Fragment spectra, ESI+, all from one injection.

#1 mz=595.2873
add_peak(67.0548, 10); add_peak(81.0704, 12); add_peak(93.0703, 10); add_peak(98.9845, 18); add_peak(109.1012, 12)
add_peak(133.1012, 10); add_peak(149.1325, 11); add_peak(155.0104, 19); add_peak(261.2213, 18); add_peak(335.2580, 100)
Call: Likely the lipid LPI 18:3 (C27H47O12P, [M+H]+). RT 12.3 min.
Peak assignments: 67.0548 = C5H7+; 81.0704 = C6H9+; 93.0703 = C7H9+; 98.9845 = H4O4P+; 109.1012 = C8H13+; 133.1012 = C10H13+; 149.1325 = C11H17+; 155.0104 = C3H8O5P+; 261.2213 = C18H29O+; 335.2580 = C21H35O3+

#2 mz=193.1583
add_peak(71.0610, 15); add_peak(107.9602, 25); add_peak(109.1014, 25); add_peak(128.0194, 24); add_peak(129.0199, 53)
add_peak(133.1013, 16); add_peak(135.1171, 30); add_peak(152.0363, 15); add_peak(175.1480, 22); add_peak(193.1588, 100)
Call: The ion is C13H21O+. RT 12.4 min.
Peak assignments: 109.1014 = C8H13+ (C5H8O lost); 133.1013 = C10H13+ (C3H8O lost); 135.1171 = C10H15+ (C3H6O lost); 175.1480 = C13H19+ (H2O lost); 193.1588 = C13H21O+ (precursor)
Chance of each structure for C13H20O [M+H]+: 1-(6,6-dimethylcyclohexen-1-yl)-2-methylbut-2-en-1-one, CC=C(C)C(=O)C1=CCCCC1(C)C (5%); Ionone, CC(=O)C=CC1C(C)=CCCC1(C)C (5%); CC(C)=CC(=O)C1CC=C(C)C1(C)C (4%); 1-(3,3-dimethylcyclohexen-1-yl)-2-methylbut-2-en-1-one, CC=C(C)C(=O)C1=CC(C)(C)CCC1 (3%); something else (83%)

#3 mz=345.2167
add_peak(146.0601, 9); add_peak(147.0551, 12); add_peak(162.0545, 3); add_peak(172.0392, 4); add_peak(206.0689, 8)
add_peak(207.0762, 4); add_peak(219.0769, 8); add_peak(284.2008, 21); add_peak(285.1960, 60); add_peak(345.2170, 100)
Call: Ion C20H29N2O3+, likely [M+H]+ of C20H28N2O3; structure open. RT 12.6 min.
Peak assignments: 146.0601 = C9H8NO+; 147.0551 = C8H7N2O+; 162.0545 = C9H8NO2+; 172.0392 = C10H6NO2+; 206.0689 = C10H10N2O3+•; 207.0762 = C10H11N2O3+; 219.0769 = C11H11N2O3+; 284.2008 = C19H26NO+ (CH3NO2 lost); 285.1960 = C18H25N2O+ (C2H4O2 lost); 345.2170 = C20H29N2O3+ (precursor)

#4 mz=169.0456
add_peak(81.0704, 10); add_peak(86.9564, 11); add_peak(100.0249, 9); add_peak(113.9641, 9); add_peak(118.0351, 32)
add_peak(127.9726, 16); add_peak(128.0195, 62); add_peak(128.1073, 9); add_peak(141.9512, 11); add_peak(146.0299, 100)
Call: Likely magnesium adduct ion: MgC5H9N2O3+. A better scan would help confirm this. RT 12.6 min.

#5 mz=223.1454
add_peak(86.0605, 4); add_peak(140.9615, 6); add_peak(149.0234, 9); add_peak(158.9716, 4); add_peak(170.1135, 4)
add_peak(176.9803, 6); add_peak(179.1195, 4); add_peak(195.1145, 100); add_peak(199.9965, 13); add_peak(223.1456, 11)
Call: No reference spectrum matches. Tentative formulas, best first: C10H24O3P+ (score 0.53, explains 49%). Top candidate: [M+H]+ of C10H23O3P. Neutral losses: C2H4 to 195.1145. RT 12.9 min.

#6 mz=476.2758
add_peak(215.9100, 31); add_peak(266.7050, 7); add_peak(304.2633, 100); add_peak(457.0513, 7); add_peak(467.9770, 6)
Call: Best ion formula, uncertain: C23H43NO7P+. RT 13.1 min.
Peak assignments: 304.2633 = C20H34NO+
Chance of each structure for C23H42NO7P [M+H]+: GP-NAE 18:3, CCC=CCC=CCC=CCCCCCCCC(=O)NCCOP(=O)(O)OCC(O)CO (41%); something else (59%)

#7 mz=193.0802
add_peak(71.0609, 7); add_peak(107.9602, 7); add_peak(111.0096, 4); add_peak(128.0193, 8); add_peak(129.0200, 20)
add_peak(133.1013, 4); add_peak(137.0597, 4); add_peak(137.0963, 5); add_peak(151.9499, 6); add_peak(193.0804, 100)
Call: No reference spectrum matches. No confident formula. Fragments with one fitting formula: 133.1013 C10H13+. RT 13.2 min.

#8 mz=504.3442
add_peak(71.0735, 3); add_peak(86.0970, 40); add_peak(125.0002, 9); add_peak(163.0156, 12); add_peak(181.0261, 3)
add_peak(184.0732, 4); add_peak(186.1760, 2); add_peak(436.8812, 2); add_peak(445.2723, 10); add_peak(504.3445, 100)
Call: Best ion formula, uncertain: C26H51NO6P+. Likely class: Glycerophospholipids. RT 13.5 min.
Peak assignments: 86.0970 = C5H12N+; 125.0002 = C2H6O4P+; 163.0156 = C5H8O4P+; 181.0261 = C5H10O5P+; 184.0732 = C5H15NO4P+; 445.2723 = C23H42O6P+ (C3H9N lost); 504.3445 = C26H51NO6P+ (precursor)

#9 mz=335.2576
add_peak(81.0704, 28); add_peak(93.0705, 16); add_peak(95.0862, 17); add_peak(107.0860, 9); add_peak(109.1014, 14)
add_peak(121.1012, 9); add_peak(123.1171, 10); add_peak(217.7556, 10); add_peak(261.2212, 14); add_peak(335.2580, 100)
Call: Likely the lipid MG 18:3 (C21H36O4, [M+H-H2O]+). RT 14.2 min.
Peak assignments: 81.0704 = C6H9+; 93.0705 = C7H9+; 95.0862 = C7H11+; 107.0860 = C8H11+; 109.1014 = C8H13+; 121.1012 = C9H13+; 123.1171 = C9H15+; 261.2212 = C18H29O+ (C3H6O2 lost); 335.2580 = C21H35O3+ (precursor)

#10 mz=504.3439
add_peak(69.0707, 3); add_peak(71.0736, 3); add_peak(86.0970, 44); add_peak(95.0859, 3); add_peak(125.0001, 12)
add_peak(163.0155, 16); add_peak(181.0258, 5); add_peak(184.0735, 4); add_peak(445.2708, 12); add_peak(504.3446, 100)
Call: Best ion formula, uncertain: C26H51NO6P+. Likely class: Glycerophospholipids. RT 14.3 min.
Peak assignments: 69.0707 = C5H9+; 86.0970 = C5H12N+; 95.0859 = C7H11+; 125.0001 = C2H6O4P+; 163.0155 = C5H8O4P+; 181.0258 = C5H10O5P+; 184.0735 = C5H15NO4P+; 504.3446 = C26H51NO6P+ (precursor)

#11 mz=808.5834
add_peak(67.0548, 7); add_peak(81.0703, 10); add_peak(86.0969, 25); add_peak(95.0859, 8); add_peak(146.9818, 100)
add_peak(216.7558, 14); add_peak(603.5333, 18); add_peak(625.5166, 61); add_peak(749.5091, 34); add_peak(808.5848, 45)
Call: Ion C44H84NNaO8P+, likely [M+Na]+ of C44H84NO8P; structure open. Likely class: Glycerophospholipids. RT 14.9 min.
Peak assignments: 67.0548 = C5H7+; 81.0703 = C6H9+; 86.0969 = C5H12N+; 95.0859 = C7H11+; 146.9818 = C2H5NaO4P+; 603.5333 = C37H72NaO4+; 749.5091 = C41H75NaO8P+ (C3H9N lost); 808.5848 = C44H84NNaO8P+ (precursor)

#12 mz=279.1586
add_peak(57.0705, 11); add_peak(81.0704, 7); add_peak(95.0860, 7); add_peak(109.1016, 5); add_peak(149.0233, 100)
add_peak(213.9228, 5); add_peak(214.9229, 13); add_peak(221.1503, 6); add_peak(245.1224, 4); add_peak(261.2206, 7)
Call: Ion C16H23O4+, likely [M+H]+ of C16H22O4; structure open. Likely class: Benzene and substituted derivatives. RT 15.0 min.
Peak assignments: 57.0705 = C4H9+; 81.0704 = C6H9+; 95.0860 = C7H11+; 109.1016 = C8H13+; 149.0233 = C8H5O3+
Chance of each structure for C16H22O4 [M+H]+: Dibutyl phthalate, CCCCOC(=O)c1ccccc1C(=O)OCCCC (30%); Diisobutyl phthalate, CC(C)COC(=O)c1ccccc1C(=O)OCC(C)C (8%); MEHP, CCCCC(CC)COC(=O)c1ccccc1C(=O)O (4%); Octyl hydrogen phthalate, CCCCCCCCOC(=O)c1ccccc1C(=O)O (4%); something else (54%)

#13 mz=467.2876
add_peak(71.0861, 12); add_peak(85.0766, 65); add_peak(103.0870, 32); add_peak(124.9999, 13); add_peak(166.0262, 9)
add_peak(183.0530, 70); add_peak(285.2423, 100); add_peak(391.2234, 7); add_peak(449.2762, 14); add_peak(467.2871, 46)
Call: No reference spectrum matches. Tentative formulas, best first: C21H44N2O7P+ (score 0.17, explains 71%); C26H40N2NaO4+ (score 0.11, explains 71%). Fragments with one fitting formula: 103.0870 C4H11N2O+, 85.0766 C4H9N2+, 71.0861 C5H11+. RT 15.0 min.

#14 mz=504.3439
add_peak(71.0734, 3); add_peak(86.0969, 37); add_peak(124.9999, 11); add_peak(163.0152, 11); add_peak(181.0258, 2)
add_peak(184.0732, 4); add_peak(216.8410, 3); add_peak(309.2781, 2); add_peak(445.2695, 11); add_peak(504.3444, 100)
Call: Best ion formula, uncertain: C26H51NO6P+. Likely class: Glycerophospholipids. RT 15.3 min.
Peak assignments: 86.0969 = C5H12N+; 124.9999 = C2H6O4P+; 163.0152 = C5H8O4P+; 181.0258 = C5H10O5P+; 184.0732 = C5H15NO4P+; 504.3444 = C26H51NO6P+ (precursor)

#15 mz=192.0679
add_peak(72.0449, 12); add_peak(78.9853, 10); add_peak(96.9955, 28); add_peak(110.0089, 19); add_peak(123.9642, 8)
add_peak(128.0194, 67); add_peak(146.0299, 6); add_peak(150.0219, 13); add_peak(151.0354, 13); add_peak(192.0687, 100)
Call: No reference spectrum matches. No confident formula. Neutral losses: C3H6 to 150.0219. Fragments with one fitting formula: 72.0449 C3H6NO+. RT 15.3 min.

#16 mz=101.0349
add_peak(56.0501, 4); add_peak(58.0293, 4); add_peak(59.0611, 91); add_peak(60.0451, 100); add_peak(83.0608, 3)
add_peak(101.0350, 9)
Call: Best ion formula, uncertain: C3H5N2O2+. Some main peaks are unassigned, so the spectrum may be mixed. RT 15.3 min.

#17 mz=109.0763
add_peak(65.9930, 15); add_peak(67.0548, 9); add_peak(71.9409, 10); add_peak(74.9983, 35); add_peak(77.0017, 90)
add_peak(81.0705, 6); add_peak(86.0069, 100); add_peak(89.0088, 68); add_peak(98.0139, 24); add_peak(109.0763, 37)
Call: Best ion formula, uncertain: C6H9N2+. The call may need more than this one scan. Some main peaks are unassigned, so the spectrum may be mixed. RT 15.5 min.

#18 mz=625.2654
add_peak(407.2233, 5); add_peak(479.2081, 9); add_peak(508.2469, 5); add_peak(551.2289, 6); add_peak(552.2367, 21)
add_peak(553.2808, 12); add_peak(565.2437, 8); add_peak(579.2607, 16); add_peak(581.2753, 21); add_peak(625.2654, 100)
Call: Ion C35H37N4O7+, likely [M+H]+ of C35H36N4O7; structure open. Likely class: Tetrapyrroles and derivatives. RT 15.6 min.
Peak assignments: 551.2289 = C32H31N4O5+ (C3H6O2 lost); 552.2367 = C32H32N4O5+•; 553.2808 = C33H37N4O4+ (C2O3 lost); 579.2607 = C34H35N4O5+ (CH2O2 lost); 625.2654 = C35H37N4O7+ (precursor)

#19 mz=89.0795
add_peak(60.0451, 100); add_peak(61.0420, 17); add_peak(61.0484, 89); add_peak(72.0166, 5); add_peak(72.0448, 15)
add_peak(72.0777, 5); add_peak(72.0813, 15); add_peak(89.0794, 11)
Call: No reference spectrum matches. No confident formula. Neutral losses: C2H4 to 61.0484. RT 15.6 min.

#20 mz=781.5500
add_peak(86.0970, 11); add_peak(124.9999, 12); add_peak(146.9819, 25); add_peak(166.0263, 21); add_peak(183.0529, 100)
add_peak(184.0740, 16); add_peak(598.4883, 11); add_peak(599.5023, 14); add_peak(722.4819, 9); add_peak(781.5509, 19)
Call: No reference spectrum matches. No confident formula. Fragments with one fitting formula: 86.0970 C5H12N+. RT 16.0 min.

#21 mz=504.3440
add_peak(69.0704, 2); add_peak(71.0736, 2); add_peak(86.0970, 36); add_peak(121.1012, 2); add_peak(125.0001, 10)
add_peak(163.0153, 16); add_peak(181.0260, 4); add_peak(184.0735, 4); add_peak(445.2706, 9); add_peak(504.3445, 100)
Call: Best ion formula, uncertain: C26H51NO6P+. Likely class: Glycerophospholipids. RT 16.0 min.
Peak assignments: 69.0704 = C5H9+; 86.0970 = C5H12N+; 121.1012 = C9H13+; 125.0001 = C2H6O4P+; 163.0153 = C5H8O4P+; 181.0260 = C5H10O5P+; 184.0735 = C5H15NO4P+; 504.3445 = C26H51NO6P+ (precursor)

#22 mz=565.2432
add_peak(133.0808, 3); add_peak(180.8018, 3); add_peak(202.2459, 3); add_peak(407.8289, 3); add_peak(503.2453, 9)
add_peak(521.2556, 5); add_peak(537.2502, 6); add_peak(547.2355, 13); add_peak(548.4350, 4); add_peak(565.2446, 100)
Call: Best ion formula, uncertain: C33H33N4O5+. Likely class: Tetrapyrroles and derivatives. RT 16.1 min.
Peak assignments: 503.2453 = C32H31N4O2+ (CH2O3 lost); 521.2556 = C32H33N4O3+ (CO2 lost); 537.2502 = C32H33N4O4+ (CO lost); 547.2355 = C33H31N4O4+ (H2O lost); 565.2446 = C33H33N4O5+ (precursor)

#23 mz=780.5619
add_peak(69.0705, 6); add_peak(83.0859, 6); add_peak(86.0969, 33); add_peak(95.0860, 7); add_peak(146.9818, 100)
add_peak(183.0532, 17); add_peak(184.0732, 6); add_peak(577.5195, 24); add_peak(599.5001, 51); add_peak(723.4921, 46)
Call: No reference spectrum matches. No confident formula. Fragments with one fitting formula: 95.0860 C7H11+, 86.0969 C5H12N+, 83.0859 C6H11+, 69.0705 C5H9+. RT 16.1 min.

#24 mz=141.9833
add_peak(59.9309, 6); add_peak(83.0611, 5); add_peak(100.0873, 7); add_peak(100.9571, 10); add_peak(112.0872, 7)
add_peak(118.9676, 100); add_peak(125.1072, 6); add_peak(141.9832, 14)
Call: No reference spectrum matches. No confident formula. RT 16.2 min.

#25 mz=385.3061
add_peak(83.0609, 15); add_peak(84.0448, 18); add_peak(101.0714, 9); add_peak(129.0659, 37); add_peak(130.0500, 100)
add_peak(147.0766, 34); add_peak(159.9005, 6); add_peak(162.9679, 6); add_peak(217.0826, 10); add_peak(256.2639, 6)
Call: Likely Gln-C16:0, CCCCCCCCCCCCCCCC(=O)NC(CCC(N)=O)C(=O)O or a close isomer (C21H40N2O4, [M+H]+). Likely class: Carboxylic acids and derivatives. RT 16.3 min.
Peak assignments: 83.0609 = C4H7N2+; 84.0448 = C4H6NO+; 101.0714 = C4H9N2O+; 129.0659 = C5H9N2O2+; 130.0500 = C5H8NO3+; 147.0766 = C5H11N2O3+; 256.2639 = C16H34NO+
Chance of each structure for C21H40N2O4 [M+H]+: Gln-C16:0, CCCCCCCCCCCCCCCC(=O)NC(CCC(N)=O)C(=O)O (87%); something else (13%)

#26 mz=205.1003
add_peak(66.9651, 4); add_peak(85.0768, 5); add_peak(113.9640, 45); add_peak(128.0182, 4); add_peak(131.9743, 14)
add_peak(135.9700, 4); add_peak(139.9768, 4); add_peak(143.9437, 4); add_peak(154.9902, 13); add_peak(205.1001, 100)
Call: Reads as inorganic or metal-containing ion. A better scan would help confirm this. RT 16.3 min.

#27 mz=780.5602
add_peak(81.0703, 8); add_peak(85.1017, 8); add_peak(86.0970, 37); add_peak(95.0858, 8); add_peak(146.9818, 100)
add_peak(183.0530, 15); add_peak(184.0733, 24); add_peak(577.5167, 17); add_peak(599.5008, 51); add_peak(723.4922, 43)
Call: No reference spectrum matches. No confident formula. Fragments with one fitting formula: 95.0858 C7H11+, 86.0970 C5H12N+, 85.1017 C6H13+, 81.0703 C6H9+. RT 16.6 min.

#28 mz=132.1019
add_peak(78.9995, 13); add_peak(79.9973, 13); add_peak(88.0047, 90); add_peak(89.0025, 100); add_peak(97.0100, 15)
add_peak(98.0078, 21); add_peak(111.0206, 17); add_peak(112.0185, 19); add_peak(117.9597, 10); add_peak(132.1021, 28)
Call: The ion is C6H14NO2+. Some main peaks are unassigned, so the spectrum may be mixed. RT 16.6 min.

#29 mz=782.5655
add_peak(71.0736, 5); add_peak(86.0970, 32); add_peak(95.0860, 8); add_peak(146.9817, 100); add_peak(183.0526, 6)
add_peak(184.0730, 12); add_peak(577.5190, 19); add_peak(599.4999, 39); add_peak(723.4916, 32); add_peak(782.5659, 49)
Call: Best ion formula, uncertain: C42H82NNaO8P+. Likely class: Glycerophospholipids. RT 16.9 min.
Peak assignments: 86.0970 = C5H12N+; 95.0860 = C7H11+; 146.9817 = C2H5NaO4P+; 782.5659 = C42H82NNaO8P+ (precursor)

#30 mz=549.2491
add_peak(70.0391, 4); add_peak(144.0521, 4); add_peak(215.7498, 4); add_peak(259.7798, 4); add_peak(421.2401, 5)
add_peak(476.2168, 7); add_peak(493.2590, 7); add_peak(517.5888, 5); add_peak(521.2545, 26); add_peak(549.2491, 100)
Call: The ion is C33H33N4O4+. This ion alone may not settle the call. RT 17.0 min.

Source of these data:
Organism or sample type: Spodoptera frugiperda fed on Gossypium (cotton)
Mass spectrometer: Q Exactive
Preparation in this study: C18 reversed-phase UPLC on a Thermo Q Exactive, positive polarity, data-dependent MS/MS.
Material: larval faeces
Method: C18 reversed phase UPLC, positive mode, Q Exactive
Project: Massive Cotton pos gutcontent faeces
Repository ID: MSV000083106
